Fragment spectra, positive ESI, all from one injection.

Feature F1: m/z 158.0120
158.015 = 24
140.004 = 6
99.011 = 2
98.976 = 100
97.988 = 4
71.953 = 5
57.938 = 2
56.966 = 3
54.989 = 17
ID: Reads as inorganic or metal-containing ion. Eluted at 1086 s.

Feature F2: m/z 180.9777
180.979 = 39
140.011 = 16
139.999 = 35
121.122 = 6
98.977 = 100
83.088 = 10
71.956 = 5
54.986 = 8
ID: Reads as inorganic or metal-containing ion. Eluted at 1087 s.

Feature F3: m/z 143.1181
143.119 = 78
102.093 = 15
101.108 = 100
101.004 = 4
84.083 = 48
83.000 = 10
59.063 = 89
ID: Ion formula probably C7H15N2O+. The call may need more than this one scan. Eluted at 1091 s.

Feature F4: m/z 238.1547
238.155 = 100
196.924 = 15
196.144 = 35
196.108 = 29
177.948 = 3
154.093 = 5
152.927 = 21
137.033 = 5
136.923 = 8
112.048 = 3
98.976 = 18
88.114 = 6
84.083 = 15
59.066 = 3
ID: Ion formula probably C12H20N3O2+. This ion alone may not settle the call. Eluted at 1091 s.

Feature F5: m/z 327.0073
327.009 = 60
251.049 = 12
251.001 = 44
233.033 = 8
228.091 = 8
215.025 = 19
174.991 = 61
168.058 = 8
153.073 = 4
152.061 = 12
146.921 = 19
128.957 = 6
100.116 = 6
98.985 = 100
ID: Ion formula probably C9H19Cl3O4P+. A better scan would help confirm this. Eluted at 1092 s.

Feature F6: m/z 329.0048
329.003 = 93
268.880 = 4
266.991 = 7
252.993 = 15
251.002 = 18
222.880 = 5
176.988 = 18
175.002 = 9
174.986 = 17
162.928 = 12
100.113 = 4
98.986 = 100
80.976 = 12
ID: Reads as inorganic or metal-containing ion. Eluted at 1092 s.

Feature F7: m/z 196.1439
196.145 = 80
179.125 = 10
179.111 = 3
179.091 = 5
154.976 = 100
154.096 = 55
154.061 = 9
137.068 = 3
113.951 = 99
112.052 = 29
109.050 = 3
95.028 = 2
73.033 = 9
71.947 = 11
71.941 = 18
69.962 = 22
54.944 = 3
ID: Ion formula probably C10H18N3O+. This ion alone may not settle the call. Some main peaks are unassigned, so the spectrum may be mixed. Eluted at 1097 s.

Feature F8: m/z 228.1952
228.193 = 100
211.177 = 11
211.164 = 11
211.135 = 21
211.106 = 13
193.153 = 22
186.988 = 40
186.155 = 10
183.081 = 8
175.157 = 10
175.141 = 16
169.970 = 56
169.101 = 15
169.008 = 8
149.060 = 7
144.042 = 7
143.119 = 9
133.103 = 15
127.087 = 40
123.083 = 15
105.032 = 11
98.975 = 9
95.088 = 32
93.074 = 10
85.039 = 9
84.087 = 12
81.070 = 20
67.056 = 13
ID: Small ions: 81.070 C6H9+. Eluted at 1098 s.

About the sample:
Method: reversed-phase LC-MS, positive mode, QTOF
Run type: pooled QC
Study: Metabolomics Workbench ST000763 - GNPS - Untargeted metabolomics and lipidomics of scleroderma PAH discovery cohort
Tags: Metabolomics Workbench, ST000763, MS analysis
